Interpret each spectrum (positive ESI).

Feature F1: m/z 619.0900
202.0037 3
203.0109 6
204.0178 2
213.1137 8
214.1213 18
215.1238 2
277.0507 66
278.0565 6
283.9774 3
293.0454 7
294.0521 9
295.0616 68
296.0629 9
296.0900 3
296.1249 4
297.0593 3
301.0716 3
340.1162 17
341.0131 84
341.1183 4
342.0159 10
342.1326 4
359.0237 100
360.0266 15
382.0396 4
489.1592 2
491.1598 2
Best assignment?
Ranked ion formulas (unconfirmed): C25H24NaO17+ (score 0.18, explains 100%). Retention 2.1 min.

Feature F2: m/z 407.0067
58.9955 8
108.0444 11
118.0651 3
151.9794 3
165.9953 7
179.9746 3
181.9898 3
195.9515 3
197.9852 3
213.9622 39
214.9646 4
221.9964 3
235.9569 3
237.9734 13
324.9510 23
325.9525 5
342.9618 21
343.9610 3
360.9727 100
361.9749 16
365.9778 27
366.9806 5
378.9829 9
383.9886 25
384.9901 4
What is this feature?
Likely inorganic or metal-containing ion. Estimated probability 0.80. Retention 2.2 min.

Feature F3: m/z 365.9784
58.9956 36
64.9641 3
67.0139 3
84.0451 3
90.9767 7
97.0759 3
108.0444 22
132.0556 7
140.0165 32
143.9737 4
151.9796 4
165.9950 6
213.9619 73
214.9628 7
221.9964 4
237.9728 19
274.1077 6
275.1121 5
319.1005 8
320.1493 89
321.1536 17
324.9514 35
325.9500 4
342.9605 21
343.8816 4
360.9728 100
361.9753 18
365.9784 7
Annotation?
Likely inorganic or metal-containing ion. Estimated probability 0.80. Retention 2.2 min.

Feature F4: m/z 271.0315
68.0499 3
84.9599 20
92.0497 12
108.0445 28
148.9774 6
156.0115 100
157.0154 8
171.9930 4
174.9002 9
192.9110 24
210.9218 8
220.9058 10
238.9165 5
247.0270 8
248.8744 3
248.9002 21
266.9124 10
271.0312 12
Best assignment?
[M+H]+ of C9H10N4O2S2, probably sulfamethizole, Cc1nnc(NS(=O)(=O)c2ccc(N)cc2)s1. Class: Benzene and substituted derivatives. Estimated probability 0.77. Retention 2.3 min.
Peaks:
- 92.0497: C6H6N+ (piece *c1ccc(N)cc1)
- 108.0445: C6H6NO+ (C3H5N3OS2 lost)
- 156.0115: C6H6NO2S+ (piece *S(=O)(=O)c1ccc(N)cc1)
- 271.0312: C9H11N4O2S2+ (precursor)
Candidates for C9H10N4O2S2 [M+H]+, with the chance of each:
- sulfamethizole, Cc1nnc(NS(=O)(=O)c2ccc(N)cc2)s1: 77%
- Cc1nsc(NS(=O)(=O)c2ccc(N)cc2)n1: 7%
- none of these: 16%

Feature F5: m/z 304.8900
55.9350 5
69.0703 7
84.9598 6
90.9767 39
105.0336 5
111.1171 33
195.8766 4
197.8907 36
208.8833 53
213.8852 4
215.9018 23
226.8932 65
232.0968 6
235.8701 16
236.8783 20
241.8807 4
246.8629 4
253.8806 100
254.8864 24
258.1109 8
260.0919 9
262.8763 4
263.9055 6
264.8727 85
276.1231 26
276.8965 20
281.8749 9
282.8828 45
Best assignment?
Likely inorganic or metal-containing ion. Estimated probability 0.80. Retention 2.3 min.

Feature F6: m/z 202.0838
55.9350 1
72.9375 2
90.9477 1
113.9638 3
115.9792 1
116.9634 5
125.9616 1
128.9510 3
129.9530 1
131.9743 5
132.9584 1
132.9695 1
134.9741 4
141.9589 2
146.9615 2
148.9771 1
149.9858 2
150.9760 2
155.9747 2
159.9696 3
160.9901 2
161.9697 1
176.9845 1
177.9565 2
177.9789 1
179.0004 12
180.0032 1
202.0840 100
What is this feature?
Composition C10H13NNaO2+; not identified further. This ion alone may not settle the call. Retention 2.4 min.

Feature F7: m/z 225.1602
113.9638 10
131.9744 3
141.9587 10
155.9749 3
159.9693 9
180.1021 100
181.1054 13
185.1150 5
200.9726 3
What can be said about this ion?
C12H21N2O2+; most likely C12H20N2O2 as [M+H]+. No structure assigned. Estimated probability 0.84. Retention 2.4 min.
Peaks:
- 180.1021: C10H14NO2+ (C2H7N lost)
Candidates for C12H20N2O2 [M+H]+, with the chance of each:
- 2,5-bis[(dimethylamino)methyl]benzene-1,4-diol, CN(C)Cc1cc(O)c(CN(C)C)cc1O: 10%
- none of these: 90%

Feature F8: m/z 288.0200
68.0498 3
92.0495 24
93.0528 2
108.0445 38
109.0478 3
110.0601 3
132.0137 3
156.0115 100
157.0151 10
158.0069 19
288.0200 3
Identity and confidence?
[M+H]+ of C10H10ClN3O3S; best candidate, uncertain: Cc1onc(NS(=O)(=O)c2ccc(N)cc2)c1Cl. Estimated probability 0.67. Retention 2.4 min.
Peaks:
- 92.0495: C6H6N+ (C4H5ClN2O3S lost)
- 108.0445: C6H6NO+ (C4H5ClN2O2S lost)
- 156.0115: C6H6NO2S+ (C4H5ClN2O lost)
- 288.0200: C10H11ClN3O3S+ (precursor)
Candidates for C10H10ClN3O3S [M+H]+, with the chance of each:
- Cc1onc(NS(=O)(=O)c2ccc(N)cc2)c1Cl: 67%
- none of these: 33%

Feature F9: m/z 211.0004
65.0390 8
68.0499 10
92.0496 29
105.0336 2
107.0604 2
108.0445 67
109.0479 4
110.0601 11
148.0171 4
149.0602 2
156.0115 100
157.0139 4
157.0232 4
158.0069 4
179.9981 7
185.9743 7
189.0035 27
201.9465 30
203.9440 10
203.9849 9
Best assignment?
No annotation. Retention 2.5 min.

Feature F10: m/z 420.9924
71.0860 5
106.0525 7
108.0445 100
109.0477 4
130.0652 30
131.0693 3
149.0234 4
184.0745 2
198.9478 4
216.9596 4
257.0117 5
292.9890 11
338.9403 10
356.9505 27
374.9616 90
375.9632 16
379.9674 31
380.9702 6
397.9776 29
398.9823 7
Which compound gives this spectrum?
Small ions: 130.0652 C9H8N+, 71.0860 C5H11+. Often a marker: 130.0652 (indole methylene); isomers are possible. Retention 2.5 min.

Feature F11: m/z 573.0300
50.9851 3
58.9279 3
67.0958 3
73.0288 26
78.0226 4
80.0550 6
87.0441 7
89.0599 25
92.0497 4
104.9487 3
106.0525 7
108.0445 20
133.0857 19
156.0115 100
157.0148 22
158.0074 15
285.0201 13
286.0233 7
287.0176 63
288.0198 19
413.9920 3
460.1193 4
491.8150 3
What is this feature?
Possibly a dimer of the ion at 287.0176. Small ions: 89.0599 C4H9O2+, 87.0441 C4H7O2+, 73.0288 C3H5O2+. Often a marker: 89.0599 (polyethylene glycol unit); isomers are possible. Retention 2.5 min.

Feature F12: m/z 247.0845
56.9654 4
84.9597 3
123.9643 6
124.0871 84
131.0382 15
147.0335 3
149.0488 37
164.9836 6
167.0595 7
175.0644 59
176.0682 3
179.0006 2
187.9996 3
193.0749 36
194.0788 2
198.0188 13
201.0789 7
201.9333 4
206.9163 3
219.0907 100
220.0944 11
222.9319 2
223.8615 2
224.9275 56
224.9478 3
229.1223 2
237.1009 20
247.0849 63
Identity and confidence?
Losses from the precursor: CO to 219.0907. Ranked ion formulas (unconfirmed): C10H16ClN2O3+ (score 0.25, explains 67%). Retention 2.5 min.

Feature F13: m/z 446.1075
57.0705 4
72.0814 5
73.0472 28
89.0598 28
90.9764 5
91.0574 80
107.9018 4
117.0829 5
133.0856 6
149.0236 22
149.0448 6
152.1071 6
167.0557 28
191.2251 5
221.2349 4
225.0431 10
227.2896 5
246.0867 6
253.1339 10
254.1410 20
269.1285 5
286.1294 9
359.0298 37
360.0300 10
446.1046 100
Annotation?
Small ions: 89.0598 C4H9O2+, 72.0814 C4H10N+, 57.0705 C4H9+. Often a marker: 89.0598 (polyethylene glycol unit); isomers are possible. Retention 2.6 min.

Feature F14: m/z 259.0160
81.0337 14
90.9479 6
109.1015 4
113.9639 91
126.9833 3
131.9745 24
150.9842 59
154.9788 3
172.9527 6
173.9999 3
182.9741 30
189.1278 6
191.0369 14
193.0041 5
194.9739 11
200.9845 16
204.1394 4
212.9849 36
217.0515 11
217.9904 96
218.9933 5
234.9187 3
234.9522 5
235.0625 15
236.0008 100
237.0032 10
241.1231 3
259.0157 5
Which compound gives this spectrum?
Likely inorganic or metal-containing ion. Estimated probability 0.80. Retention 2.6 min.

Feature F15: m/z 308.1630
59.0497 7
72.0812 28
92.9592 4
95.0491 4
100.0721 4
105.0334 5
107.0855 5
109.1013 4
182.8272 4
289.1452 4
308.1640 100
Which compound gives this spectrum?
Best ion formula, uncertain: C20H22NO2+. This scan alone may not settle the call. Estimated probability 0.72. Retention 2.6 min.
Peaks:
- 59.0497: C3H7O+
- 72.0812: C4H10N+
- 95.0491: C6H7O+
- 105.0334: C7H5O+
- 107.0855: C8H11+
- 109.1013: C8H13+ (C12H9NO2 lost)
- 308.1640: C20H22NO2+ (precursor)

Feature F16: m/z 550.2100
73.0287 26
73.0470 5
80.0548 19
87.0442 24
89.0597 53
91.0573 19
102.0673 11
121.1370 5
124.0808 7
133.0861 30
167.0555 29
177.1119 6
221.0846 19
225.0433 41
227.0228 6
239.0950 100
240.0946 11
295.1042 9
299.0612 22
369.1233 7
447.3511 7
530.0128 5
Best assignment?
Likely siloxane background ion. Estimated probability 0.95. Retention 2.6 min.

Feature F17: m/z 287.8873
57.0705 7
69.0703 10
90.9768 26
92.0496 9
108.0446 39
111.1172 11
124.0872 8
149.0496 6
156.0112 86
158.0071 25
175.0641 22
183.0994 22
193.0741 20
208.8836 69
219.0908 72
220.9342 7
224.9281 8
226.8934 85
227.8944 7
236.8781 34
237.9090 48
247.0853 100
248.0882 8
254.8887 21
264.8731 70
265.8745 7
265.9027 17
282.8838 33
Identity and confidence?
Likely inorganic or metal-containing ion. This scan alone may not settle the call. Estimated probability 0.68. Retention 2.6 min.

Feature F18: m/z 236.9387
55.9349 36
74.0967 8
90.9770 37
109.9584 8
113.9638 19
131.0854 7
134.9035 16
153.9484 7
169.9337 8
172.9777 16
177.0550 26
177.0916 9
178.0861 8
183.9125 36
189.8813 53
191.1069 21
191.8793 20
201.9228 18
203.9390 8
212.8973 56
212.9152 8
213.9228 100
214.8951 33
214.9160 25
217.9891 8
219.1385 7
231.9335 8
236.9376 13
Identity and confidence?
Likely inorganic or metal-containing ion. Estimated probability 0.80. Retention 2.7 min.

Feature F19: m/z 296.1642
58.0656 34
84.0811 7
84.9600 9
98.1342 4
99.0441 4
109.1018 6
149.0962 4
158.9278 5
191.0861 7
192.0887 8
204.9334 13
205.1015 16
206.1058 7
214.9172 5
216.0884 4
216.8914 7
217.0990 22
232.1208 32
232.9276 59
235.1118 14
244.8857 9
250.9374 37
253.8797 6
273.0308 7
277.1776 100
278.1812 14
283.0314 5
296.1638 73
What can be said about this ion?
Losses from the precursor: C3H9NO2 to 205.1015. Small ions: 109.1018 C8H13+, 84.0811 C5H10N+, 58.0656 C3H8N+. Retention 2.8 min.

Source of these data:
MS platform: Q Exactive
Preparation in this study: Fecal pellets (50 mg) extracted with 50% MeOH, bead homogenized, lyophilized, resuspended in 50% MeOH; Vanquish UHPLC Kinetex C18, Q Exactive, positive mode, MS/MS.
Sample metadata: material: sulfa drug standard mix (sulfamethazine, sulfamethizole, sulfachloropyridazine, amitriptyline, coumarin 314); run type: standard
Dataset: ONR RatStudy
Keywords: Sleep Deprivation
